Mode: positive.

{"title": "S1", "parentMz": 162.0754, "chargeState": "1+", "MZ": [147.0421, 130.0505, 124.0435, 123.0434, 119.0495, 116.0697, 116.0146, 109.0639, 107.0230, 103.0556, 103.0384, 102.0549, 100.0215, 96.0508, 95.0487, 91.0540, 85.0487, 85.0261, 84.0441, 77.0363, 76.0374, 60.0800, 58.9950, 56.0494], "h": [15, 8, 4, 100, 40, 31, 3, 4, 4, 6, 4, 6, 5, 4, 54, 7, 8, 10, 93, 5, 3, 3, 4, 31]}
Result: Neutral losses: CH2O2 to 116.0697. Small ions: 116.0697 C5H10NO2+, 102.0549 C4H8NO2+, 84.0441 C4H6NO+, 56.0494 C3H6N+. Commonly read as 84.0441 (glutamate or glutamine fragment), though other structures fit. No confident formula. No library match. Elutes at 1.6 min.

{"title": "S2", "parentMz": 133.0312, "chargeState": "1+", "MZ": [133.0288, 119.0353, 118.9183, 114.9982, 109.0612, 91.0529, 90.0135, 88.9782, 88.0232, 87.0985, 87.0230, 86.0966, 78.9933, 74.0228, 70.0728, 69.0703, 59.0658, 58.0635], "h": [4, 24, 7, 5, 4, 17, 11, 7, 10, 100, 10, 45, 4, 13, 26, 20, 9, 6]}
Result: Small ions: 69.0703 C5H9+. No confident formula. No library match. Elutes at 1.7 min.

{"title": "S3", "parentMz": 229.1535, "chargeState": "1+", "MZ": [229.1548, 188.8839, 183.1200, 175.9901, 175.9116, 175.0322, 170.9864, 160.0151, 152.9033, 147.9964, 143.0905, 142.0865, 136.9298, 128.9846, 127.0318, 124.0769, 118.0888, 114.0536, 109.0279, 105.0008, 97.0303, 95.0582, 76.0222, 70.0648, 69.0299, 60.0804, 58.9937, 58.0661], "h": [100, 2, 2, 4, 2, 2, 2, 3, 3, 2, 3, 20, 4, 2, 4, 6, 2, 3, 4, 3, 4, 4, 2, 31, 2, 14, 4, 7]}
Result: Ion formula probably C11H21N2O3+. (p = 0.53). Elutes at 1.8 min.
Peak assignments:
- 229.1548: precursor
- 142.0865: C7H12NO2+ (C4H9NO lost)
- 114.0536: C5H8NO2+ (C6H13NO lost)
- 109.0279: C6H5O2+ (C5H16N2O lost)
- 70.0648: C4H8N+ (C7H13NO3 lost)
- 60.0804: C3H10N+ (C8H11NO3 lost)
- 58.0661: C3H8N+ (C8H13NO3 lost)

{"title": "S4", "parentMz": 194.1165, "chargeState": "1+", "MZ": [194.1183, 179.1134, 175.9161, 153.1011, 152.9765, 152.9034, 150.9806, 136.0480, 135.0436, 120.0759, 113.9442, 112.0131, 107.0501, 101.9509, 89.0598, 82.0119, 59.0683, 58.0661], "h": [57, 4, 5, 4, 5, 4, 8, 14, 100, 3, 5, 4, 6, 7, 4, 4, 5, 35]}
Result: Ion formula probably C11H16NO2+. A better scan would help confirm this. (p = 0.80). Elutes at 3.2 min.
Peak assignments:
- 194.1183: precursor
- 135.0436: C8H7O2+ (C3H9N lost)
- 107.0501: C7H7O+ (C4H9NO lost)
- 58.0661: C3H8N+ (C8H8O2 lost)
Candidates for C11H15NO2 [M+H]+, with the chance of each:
- Butyl 4-aminobenzoate, CCCCOC(=O)c1ccc(N)cc1: 0.10
- none of these: 0.90

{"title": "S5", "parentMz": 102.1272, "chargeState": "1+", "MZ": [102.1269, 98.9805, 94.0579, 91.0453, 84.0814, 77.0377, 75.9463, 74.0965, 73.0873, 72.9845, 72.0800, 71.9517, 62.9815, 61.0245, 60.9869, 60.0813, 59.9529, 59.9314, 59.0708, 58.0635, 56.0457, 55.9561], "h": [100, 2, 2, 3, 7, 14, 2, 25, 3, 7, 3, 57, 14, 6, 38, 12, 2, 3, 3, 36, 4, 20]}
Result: Ion C6H16N+, likely [M+H]+ of C6H15N; structure open. Much of the strong signal is not assigned to this ion. Elutes at 4.2 min.

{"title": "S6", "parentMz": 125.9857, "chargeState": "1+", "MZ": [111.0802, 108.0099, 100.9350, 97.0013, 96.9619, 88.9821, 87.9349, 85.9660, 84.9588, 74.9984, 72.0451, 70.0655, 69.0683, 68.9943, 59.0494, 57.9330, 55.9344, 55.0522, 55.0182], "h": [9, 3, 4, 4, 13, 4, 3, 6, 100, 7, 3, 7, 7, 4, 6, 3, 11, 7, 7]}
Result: Reads as inorganic or metal-containing ion. A better scan would help confirm this. (p = 0.66). Elutes at 4.4 min.

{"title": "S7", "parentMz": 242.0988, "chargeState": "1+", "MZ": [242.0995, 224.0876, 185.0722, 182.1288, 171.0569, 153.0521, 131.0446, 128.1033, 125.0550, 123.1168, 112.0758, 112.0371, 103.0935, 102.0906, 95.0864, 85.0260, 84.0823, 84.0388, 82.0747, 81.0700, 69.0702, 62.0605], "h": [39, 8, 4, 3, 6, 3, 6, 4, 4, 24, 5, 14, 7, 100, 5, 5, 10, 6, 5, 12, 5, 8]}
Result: Ion formula probably C9H17NNaO5+. (p = 0.66). Elutes at 4.6 min.
Peak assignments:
- 242.0995: precursor
- 224.0876: C9H15NNaO4+ (H2O lost)
- 112.0758: C6H10NO+ (C3H7NaO4 lost)
- 112.0371: C3H7NNaO2+ (C6H10O3 lost)
- 102.0906: C5H12NO+ (C4H5NaO4 lost)
- 95.0864: C7H11+ (C2H6NNaO5 lost)
- 85.0260: C2H6NaO2+ (C7H11NO3 lost)
- 81.0700: C6H9+ (C3H8NNaO5 lost)
- 69.0702: C5H9+ (C4H8NNaO5 lost)
- 62.0605: C2H8NO+ (C7H9NaO4 lost)
Candidates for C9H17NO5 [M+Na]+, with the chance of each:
- pantothenic acid, CC(C)(CO)C(O)C(=O)NCCC(=O)O: 0.10
- none of these: 0.90

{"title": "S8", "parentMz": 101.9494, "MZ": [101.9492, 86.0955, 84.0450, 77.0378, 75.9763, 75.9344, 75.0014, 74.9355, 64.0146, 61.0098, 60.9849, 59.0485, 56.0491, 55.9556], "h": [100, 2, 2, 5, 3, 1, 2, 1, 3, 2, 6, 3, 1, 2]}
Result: No confident formula. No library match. Elutes at 5.0 min.

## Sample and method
Species named by the depositors: Homo sapiens
Instrument: 6545 Q-TOF LC/MS
Title: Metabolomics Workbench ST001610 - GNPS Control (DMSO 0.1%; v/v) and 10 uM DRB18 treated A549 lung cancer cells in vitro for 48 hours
Keywords: GNPS, Metabolomics, Metabolomics Workbench
MassIVE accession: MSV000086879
